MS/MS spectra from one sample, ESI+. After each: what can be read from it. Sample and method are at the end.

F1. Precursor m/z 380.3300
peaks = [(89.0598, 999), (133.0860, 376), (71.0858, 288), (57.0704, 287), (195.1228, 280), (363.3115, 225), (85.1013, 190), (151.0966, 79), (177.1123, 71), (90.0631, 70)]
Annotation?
By mass alone: 89.0598 C4H9O2+, 85.1013 C6H13+, 71.0858 C5H11+, 57.0704 C4H9+. Commonly read as 89.0598 (polyethylene glycol unit), though other structures fit. RT = 278 s

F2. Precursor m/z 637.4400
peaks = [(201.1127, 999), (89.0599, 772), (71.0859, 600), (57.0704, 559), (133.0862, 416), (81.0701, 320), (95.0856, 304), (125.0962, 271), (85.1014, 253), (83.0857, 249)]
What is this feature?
Formula candidates: C35H61N2O8+, score 0.09. By mass alone: 133.0862 C6H13O3+, 95.0856 C7H11+, 89.0599 C4H9O2+, 85.1014 C6H13+, 83.0857 C6H11+, 81.0701 C6H9+, 71.0859 C5H11+, 57.0704 C4H9+. Commonly read as 133.0862 (polyethylene glycol unit), 89.0599 (polyethylene glycol unit), though other structures fit. RT = 299 s

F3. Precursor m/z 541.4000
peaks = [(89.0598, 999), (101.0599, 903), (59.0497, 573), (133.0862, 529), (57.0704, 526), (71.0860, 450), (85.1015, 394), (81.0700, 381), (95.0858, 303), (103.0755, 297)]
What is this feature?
By mass alone: 133.0862 C6H13O3+, 101.0599 C5H9O2+, 95.0858 C7H11+, 89.0598 C4H9O2+, 85.1015 C6H13+, 81.0700 C6H9+, 71.0860 C5H11+, 59.0497 C3H7O+, 57.0704 C4H9+. Commonly read as 133.0862 (polyethylene glycol unit), 89.0598 (polyethylene glycol unit), though other structures fit. RT = 308 s

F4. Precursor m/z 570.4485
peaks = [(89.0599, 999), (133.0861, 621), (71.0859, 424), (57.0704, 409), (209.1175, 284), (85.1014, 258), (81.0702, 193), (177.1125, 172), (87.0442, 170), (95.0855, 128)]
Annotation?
By mass alone: 95.0855 C7H11+, 89.0599 C4H9O2+, 87.0442 C4H7O2+, 85.1014 C6H13+, 81.0702 C6H9+, 71.0859 C5H11+, 57.0704 C4H9+. Commonly read as 89.0599 (polyethylene glycol unit), though other structures fit. RT = 308 s

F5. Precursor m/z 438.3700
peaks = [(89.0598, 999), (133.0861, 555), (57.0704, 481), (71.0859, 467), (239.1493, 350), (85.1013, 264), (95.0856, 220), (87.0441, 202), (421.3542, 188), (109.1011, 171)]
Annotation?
By mass alone: 133.0861 C6H13O3+, 109.1011 C8H13+, 95.0856 C7H11+, 89.0598 C4H9O2+, 87.0441 C4H7O2+, 85.1013 C6H13+, 71.0859 C5H11+, 57.0704 C4H9+. Commonly read as 133.0861 (polyethylene glycol unit), 89.0598 (polyethylene glycol unit), though other structures fit. RT = 308 s

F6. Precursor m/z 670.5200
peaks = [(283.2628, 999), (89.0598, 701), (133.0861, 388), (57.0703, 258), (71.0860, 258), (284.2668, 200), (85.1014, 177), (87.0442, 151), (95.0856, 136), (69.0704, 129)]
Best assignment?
By mass alone: 133.0861 C6H13O3+, 95.0856 C7H11+, 89.0598 C4H9O2+, 87.0442 C4H7O2+, 85.1014 C6H13+, 71.0860 C5H11+, 69.0704 C5H9+, 57.0703 C4H9+. Commonly read as 133.0861 (polyethylene glycol unit), 89.0598 (polyethylene glycol unit), though other structures fit. RT = 310 s

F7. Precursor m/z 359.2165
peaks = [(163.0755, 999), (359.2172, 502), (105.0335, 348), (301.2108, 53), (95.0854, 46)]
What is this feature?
Formula candidates: C17H31N2O6+, score 0.30. RT = 311 s

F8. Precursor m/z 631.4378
peaks = [(319.2238, 999), (109.1012, 694, "C8H13+"), (81.0704, 674, "C6H9+"), (57.0704, 641, "C4H9+"), (95.0856, 637, "C7H11+"), (125.0961, 597), (89.0599, 553, "C4H9O2+"), (83.0858, 539, "C6H11+"), (71.0859, 519, "C5H11+"), (97.1013, 457, "C7H13+")]
What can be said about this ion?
Ion formula probably C32H64NaO10+. This ion alone may not settle the call. (p = 0.72). RT = 311 s

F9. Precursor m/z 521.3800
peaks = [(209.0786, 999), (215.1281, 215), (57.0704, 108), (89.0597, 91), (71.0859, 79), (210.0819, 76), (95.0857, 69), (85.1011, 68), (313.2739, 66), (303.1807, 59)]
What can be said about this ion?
By mass alone: 95.0857 C7H11+, 89.0597 C4H9O2+, 85.1011 C6H13+, 71.0859 C5H11+, 57.0704 C4H9+. RT = 312 s

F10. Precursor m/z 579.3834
peaks = [(579.3864, 999, "C31H56NaO8+ (precursor)"), (267.1202, 665, "C12H20NaO5+"), (89.0599, 455), (57.0704, 255, "C4H9+"), (71.0859, 244, "C5H11+"), (133.0860, 221), (323.1456, 188, "C15H24NaO6+"), (85.1013, 140, "C6H13+"), (309.2784, 138), (95.0855, 138, "C7H11+")]
Best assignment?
C31H56NaO8+; most likely C31H56O8 as [M+Na]+. No structure assigned. (p = 0.80). RT = 312 s

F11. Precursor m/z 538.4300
peaks = [(283.2624, 999, "C18H35O2+"), (465.3185, 478), (89.0598, 405), (57.0703, 280, "C4H9+"), (71.0860, 252, "C5H11+"), (87.0443, 248, "C4H7O2+"), (95.0858, 227, "C7H11+"), (133.0861, 221), (81.0701, 215, "C6H9+"), (284.2666, 214)]
Identity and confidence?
[M+NH4]+ of C28H56O8; a weak lead is CCCCCCCCCCCCCCCC(=O)OCCOCCOCCOCCOCCOCCO or something close to it. This scan alone may not settle the call. (p = 0.53). RT = 313 s.
Candidates for C28H56O8 [M+NH4]+, with the chance of each: 53% CCCCCCCCCCCCCCCC(=O)OCCOCCOCCOCCOCCOCCO; 47% something else

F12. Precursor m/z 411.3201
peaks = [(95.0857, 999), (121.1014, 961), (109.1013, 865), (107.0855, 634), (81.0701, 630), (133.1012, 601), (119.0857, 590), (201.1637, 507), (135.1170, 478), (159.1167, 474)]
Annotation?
Formula candidates: C23H43N2O4+, score 0.34. By mass alone: 159.1167 C12H15+, 135.1170 C10H15+, 133.1012 C10H13+, 119.0857 C9H11+, 109.1013 C8H13+, 107.0855 C8H11+, 95.0857 C7H11+, 81.0701 C6H9+. RT = 313 s

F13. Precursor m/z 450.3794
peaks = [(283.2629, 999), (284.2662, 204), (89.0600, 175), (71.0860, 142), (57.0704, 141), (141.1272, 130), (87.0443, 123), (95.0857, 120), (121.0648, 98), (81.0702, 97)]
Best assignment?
The ion is C24H52NO6+. RT = 314 s

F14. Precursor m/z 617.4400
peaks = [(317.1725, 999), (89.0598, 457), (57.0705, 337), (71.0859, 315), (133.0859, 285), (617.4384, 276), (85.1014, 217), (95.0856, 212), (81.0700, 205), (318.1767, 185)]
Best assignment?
By mass alone: 95.0856 C7H11+, 89.0598 C4H9O2+, 85.1014 C6H13+, 81.0700 C6H9+, 71.0859 C5H11+, 57.0705 C4H9+. Commonly read as 89.0598 (polyethylene glycol unit), though other structures fit. RT = 316 s

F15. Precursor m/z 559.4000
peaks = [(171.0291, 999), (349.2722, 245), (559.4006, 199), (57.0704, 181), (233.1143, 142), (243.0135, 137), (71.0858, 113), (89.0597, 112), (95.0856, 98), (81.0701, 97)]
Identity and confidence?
By mass alone: 95.0856 C7H11+, 89.0597 C4H9O2+, 81.0701 C6H9+, 71.0858 C5H11+, 57.0704 C4H9+. RT = 320 s

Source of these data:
Organism: Homo sapiens
MS platform: Q Exactive
Extract: ethanol-water (9:1)
Time: day 2
Material: oral cavity swab
Method: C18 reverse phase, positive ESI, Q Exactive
